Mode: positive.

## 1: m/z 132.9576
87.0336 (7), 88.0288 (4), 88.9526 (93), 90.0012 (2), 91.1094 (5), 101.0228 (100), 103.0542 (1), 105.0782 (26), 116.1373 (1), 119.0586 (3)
Reads as inorganic or metal-containing ion. This scan alone may not settle the call. RT = 11.7 min

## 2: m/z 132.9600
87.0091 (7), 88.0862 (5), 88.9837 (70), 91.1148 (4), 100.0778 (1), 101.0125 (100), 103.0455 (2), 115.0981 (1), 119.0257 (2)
Reads as inorganic or metal-containing ion. This scan alone may not settle the call. RT = 11.7 min

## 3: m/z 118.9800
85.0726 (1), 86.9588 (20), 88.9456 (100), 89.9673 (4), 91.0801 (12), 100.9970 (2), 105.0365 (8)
Reads as inorganic or metal-containing ion. This scan alone may not settle the call. RT = 11.7 min

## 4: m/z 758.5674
422.3782 (3), 478.3463 (39), 479.3394 (13), 480.3776 (2), 496.3490 (100), 497.3550 (34), 498.3525 (4), 502.3307 (78, C26H49NO6P+), 503.3016 (25), 504.2966 (6), 519.2555 (3), 520.3044 (22, C25H47NO8P+), 521.2835 (8), 522.2767 (2), 575.5055 (24, C37H67O4+), 576.5062 (12, C33H71NO4P+), 577.4700 (2), 698.4894 (2)
Best ion formula, uncertain: C42H81NO8P+. This scan alone may not settle the call. RT = 11.8 min

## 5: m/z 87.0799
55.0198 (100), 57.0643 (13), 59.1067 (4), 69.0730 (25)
Composition C5H11O+; not identified further. This scan alone may not settle the call. Some main peaks are unassigned, so the spectrum may be mixed. RT = 11.9 min

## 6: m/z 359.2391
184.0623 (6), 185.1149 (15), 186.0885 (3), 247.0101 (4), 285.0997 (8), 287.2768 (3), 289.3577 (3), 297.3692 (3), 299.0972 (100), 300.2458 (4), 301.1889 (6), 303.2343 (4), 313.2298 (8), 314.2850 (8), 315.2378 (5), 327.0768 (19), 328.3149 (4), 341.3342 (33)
Reads as siloxane background ion. This scan alone may not settle the call. RT = 11.9 min

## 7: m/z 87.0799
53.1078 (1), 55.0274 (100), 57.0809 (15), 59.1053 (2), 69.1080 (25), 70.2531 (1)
Best ion formula, uncertain: C5H11O+. This scan alone may not settle the call. Some main peaks are unassigned, so the spectrum may be mixed. RT = 11.9 min

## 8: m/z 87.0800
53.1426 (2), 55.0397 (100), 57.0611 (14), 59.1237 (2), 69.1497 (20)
Best ion formula, uncertain: C5H11O+. This scan alone may not settle the call. Some main peaks are unassigned, so the spectrum may be mixed. RT = 11.9 min

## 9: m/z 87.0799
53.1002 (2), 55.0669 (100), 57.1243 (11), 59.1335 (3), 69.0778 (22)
Best ion formula, uncertain: C5H11O+. This scan alone may not settle the call. Some main peaks are unassigned, so the spectrum may be mixed. RT = 11.9 min

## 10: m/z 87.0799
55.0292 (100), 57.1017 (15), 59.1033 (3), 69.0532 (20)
Best ion formula, uncertain: C5H11O+. This scan alone may not settle the call. Some main peaks are unassigned, so the spectrum may be mixed. RT = 11.9 min

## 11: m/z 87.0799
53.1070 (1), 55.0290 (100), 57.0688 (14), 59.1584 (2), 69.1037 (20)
Best ion formula, uncertain: C5H11O+. This scan alone may not settle the call. Some main peaks are unassigned, so the spectrum may be mixed. RT = 11.9 min

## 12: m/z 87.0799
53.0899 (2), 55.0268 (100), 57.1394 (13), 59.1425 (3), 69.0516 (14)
Best ion formula, uncertain: C5H11O+. This scan alone may not settle the call. Some main peaks are unassigned, so the spectrum may be mixed. RT = 12.0 min

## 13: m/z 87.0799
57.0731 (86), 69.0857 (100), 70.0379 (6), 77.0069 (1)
Best ion formula, uncertain: C5H11O+. This scan alone may not settle the call. Some main peaks are unassigned, so the spectrum may be mixed. RT = 12.0 min

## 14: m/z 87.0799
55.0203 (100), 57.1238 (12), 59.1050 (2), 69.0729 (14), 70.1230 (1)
Best ion formula, uncertain: C5H11O+. This scan alone may not settle the call. Some main peaks are unassigned, so the spectrum may be mixed. RT = 12.0 min

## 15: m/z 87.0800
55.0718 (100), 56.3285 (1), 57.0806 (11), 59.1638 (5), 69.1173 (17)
Best ion formula, uncertain: C5H11O+. This scan alone may not settle the call. Some main peaks are unassigned, so the spectrum may be mixed. RT = 12.1 min

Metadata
Source: Homo sapiens
Mass spectrometer: LTQ Orbitrap Velos (Thermo Scientific)
Study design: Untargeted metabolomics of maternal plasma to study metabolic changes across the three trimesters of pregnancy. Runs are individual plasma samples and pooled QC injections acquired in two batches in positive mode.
This injection: material: maternal plasma
Dataset: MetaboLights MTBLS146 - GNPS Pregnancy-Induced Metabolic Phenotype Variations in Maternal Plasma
